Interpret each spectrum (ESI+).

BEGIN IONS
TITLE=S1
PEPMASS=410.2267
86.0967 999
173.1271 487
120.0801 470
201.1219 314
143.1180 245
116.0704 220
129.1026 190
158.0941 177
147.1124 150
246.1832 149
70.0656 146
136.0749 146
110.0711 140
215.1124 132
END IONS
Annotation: By mass alone: 147.1124 C6H15N2O2+, 143.1180 C7H15N2O+, 129.1026 C6H13N2O+, 116.0704 C5H10NO2+, 110.0711 C5H8N3+, 86.0967 C5H12N+, 70.0656 C4H8N+. Commonly read as 86.0967 (leucine or isoleucine immonium), though other structures fit. Elutes at 214 s.

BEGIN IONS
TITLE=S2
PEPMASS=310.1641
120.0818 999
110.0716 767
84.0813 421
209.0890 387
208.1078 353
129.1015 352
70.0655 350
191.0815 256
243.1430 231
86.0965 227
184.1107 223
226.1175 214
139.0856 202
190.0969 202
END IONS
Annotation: By mass alone: 110.0716 C5H8N3+, 86.0965 C5H12N+, 84.0813 C5H10N+, 70.0655 C4H8N+. Commonly read as 110.0716 (histidine immonium), 86.0965 (leucine or isoleucine immonium), 84.0813 (lysine or pipecolate immonium), though other structures fit. Elutes at 196 s.

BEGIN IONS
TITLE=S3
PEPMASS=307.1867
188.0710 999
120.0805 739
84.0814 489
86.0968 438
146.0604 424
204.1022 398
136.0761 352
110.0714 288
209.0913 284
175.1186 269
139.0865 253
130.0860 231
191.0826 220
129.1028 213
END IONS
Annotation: By mass alone: 130.0860 C6H12NO2+, 129.1028 C6H13N2O+, 110.0714 C5H8N3+, 86.0968 C5H12N+, 84.0814 C5H10N+. Commonly read as 110.0714 (histidine immonium), 86.0968 (leucine or isoleucine immonium), 84.0814 (lysine or pipecolate immonium), though other structures fit. Elutes at 195 s.

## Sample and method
Organism or sample type: Acinonyx jubatus
Mass spectrometer: maXis
Study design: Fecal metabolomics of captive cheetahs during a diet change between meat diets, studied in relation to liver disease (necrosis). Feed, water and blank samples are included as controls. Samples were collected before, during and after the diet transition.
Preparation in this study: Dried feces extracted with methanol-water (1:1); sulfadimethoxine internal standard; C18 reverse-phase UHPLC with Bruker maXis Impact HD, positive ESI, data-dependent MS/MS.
Health: healthy
Treatment: original diet (Special Beef)
Method: C18 positive ESI maXis
Material: feces
Data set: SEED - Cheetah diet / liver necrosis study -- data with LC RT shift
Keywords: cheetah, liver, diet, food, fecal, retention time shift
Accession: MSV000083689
